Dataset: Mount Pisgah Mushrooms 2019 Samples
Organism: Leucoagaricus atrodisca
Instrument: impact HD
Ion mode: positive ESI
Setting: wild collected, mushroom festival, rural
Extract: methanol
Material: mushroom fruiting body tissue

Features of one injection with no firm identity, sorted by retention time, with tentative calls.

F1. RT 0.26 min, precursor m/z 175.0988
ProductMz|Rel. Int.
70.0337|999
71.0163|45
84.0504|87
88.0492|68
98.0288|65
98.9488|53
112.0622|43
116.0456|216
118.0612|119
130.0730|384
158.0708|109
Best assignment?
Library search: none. Formula: undetermined. Mass differences fit NH3 to 158.0708. Low-mass fragments fit 158.0708 C9H8N3+.

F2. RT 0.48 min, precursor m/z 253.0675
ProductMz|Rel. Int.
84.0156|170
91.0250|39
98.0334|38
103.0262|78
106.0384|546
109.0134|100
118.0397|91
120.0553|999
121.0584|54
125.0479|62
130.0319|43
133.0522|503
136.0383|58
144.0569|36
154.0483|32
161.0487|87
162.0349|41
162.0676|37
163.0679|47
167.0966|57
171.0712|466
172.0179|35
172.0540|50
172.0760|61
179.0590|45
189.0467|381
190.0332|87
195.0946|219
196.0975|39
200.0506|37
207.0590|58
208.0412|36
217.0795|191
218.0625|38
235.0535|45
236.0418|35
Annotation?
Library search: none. Formula: undetermined. Low-mass fragments fit 120.0553 C6H6N3+, 118.0397 C6H4N3+.

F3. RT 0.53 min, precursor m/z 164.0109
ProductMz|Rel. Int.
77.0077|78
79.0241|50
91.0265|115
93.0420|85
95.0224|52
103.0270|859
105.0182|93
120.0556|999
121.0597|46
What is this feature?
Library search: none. Formula: undetermined.

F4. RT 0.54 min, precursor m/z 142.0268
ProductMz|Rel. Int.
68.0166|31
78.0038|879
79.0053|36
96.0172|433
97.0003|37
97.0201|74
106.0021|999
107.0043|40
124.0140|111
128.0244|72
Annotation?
Ion formula probably C2H9NO4P+. Much of the strong signal is not assigned to this ion.

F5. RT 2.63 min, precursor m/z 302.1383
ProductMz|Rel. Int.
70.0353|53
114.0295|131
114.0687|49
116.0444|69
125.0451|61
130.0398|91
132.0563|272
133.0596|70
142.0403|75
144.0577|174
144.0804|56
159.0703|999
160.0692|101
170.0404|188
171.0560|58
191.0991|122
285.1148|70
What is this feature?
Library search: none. Formula: undetermined. Low-mass fragments fit 144.0804 C10H10N+, 130.0398 C7H4N3+.

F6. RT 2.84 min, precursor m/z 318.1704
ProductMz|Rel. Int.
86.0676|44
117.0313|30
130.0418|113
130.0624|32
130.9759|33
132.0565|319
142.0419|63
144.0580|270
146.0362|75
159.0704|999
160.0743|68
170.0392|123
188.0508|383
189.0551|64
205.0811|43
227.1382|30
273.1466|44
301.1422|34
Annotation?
Ion formula probably C18H24NO4+. A better scan would help confirm this. Much of the strong signal is not assigned to this ion.

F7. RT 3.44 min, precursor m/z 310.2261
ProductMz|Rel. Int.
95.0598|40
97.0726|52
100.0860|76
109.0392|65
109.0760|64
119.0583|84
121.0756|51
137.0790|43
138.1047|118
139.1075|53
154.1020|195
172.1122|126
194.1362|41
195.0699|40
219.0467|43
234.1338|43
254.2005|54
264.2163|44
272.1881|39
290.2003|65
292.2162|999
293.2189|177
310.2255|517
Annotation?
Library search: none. Formula: undetermined. Low-mass fragments fit 172.1122 C12H14N+, 121.0756 C7H9N2+, 109.0760 C6H9N2+, 109.0392 C5H5N2O+.

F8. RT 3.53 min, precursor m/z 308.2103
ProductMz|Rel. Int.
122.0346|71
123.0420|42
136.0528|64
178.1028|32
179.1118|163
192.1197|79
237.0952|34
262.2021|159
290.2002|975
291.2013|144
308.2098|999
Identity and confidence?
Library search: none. Tentative formulas, best first: C13H31N3O3P+ (43% of fragment height). Mass differences fit H2O to 290.2002.

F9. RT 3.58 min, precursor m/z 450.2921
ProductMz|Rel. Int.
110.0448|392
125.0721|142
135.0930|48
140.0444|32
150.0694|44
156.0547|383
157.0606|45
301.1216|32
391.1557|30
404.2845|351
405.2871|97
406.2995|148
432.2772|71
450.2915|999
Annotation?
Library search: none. Formula: undetermined. Mass differences fit CO2 to 406.2995, CH2O2 to 404.2845.

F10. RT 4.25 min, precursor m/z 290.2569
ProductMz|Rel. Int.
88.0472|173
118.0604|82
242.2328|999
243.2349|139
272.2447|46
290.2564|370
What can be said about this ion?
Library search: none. Formula: undetermined.

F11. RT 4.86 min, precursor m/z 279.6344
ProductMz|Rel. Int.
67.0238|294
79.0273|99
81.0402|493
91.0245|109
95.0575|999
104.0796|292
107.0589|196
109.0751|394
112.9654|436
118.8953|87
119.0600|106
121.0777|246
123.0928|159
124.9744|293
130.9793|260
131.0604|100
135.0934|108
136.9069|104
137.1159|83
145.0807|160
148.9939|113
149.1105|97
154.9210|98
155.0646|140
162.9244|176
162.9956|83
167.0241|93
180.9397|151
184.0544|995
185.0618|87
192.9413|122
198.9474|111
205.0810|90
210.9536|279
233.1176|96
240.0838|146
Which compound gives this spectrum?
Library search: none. Formula: undetermined.

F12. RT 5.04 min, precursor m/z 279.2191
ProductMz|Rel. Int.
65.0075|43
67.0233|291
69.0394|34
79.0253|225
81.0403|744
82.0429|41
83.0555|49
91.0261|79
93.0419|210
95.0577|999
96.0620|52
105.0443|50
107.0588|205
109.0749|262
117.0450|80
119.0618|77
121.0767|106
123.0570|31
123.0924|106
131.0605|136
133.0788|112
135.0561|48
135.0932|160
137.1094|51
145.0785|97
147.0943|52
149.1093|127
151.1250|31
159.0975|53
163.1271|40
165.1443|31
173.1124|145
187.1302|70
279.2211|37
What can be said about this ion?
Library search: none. Formula: undetermined. Low-mass fragments fit 123.0924 C7H11N2+.

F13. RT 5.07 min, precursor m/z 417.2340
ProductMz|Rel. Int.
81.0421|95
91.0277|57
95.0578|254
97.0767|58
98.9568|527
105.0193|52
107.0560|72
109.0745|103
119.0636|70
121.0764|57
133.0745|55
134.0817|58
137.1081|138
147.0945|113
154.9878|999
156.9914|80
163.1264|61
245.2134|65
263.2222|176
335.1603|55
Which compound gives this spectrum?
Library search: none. Formula: undetermined. Low-mass fragments fit 137.1081 C8H13N2+, 134.0817 C5H12NO3+, 121.0764 C7H9N2+, 97.0767 C5H9N2+.

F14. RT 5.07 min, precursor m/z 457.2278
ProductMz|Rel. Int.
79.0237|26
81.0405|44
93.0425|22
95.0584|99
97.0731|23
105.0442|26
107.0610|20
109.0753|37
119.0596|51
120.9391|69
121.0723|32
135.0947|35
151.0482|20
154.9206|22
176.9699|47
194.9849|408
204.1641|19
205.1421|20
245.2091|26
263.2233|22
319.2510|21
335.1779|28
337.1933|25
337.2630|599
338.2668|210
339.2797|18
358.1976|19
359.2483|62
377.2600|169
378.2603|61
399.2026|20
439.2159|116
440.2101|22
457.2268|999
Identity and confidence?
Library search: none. Formula: undetermined. Mass differences fit H2O to 439.2159, HPO3 to 377.2600, H3PO4 to 359.2483. Low-mass fragments fit 119.0596 C7H7N2+, 109.0753 C6H9N2+.

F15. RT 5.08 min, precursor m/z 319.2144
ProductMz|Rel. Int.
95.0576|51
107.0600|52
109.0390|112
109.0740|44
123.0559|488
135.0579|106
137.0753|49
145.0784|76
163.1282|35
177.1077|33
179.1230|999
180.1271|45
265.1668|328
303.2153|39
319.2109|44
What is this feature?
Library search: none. Formula: undetermined. Low-mass fragments fit 109.0390 C5H5N2O+, 107.0600 C6H7N2+.
